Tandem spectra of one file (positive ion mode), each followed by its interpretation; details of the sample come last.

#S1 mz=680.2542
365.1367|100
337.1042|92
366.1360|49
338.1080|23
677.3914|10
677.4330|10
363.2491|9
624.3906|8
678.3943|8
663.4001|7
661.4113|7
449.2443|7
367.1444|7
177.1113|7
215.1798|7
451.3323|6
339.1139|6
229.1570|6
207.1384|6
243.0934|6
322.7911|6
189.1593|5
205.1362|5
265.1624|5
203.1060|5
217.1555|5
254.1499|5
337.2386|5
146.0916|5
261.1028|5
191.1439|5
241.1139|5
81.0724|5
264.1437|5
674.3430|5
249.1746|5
Candidate ion formulas, none certain: C30H43NNaO15+, score 0.10. tR 357 s.

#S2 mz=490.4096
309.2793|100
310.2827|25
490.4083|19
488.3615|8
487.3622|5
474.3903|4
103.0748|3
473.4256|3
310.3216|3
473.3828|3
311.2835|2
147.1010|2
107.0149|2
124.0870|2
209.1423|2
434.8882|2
Ion formula probably C27H56NO6+. Some main peaks are unassigned, so the spectrum may be mixed. tR 504 s.

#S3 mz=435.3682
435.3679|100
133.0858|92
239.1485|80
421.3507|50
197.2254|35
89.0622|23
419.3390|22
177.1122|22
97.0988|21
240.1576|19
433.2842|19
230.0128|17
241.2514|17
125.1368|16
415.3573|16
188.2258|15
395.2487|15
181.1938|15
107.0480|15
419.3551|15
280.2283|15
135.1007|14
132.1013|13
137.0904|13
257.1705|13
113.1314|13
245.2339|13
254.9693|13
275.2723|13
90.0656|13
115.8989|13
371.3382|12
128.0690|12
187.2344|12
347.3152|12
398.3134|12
Ion C24H51O6+, likely [M+H]+ of C24H50O6; structure open. tR 448 s.

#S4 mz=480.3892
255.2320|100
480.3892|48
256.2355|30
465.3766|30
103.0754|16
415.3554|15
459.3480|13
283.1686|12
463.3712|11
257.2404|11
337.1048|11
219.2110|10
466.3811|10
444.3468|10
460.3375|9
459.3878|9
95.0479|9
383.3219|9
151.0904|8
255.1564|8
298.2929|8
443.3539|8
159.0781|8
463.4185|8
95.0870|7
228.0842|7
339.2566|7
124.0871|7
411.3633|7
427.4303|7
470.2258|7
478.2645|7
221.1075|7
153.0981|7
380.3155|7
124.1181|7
Unassigned. tR 459 s.

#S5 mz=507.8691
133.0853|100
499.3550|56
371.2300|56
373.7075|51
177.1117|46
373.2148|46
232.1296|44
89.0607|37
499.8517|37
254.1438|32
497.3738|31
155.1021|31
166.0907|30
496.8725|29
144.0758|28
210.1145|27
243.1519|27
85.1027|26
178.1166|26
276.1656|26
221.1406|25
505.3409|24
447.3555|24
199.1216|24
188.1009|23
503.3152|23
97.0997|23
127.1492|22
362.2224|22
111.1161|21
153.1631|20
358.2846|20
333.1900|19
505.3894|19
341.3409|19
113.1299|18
Low-mass fragments fit 153.1631 C11H21+, 144.0758 C5H10N3O2+, 111.1161 C8H15+, 89.0607 C4H9O2+. Possible markers: 89.0607 (polyethylene glycol unit). tR 509 s.

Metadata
Organism: Homo sapiens
Mass spectrometer: maXis
Preparation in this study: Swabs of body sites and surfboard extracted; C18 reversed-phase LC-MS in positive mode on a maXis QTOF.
Sample metadata: method: C18 reversed phase, positive mode, maXis; material: skin swab: Chest
Title: Surferbiome Ireland
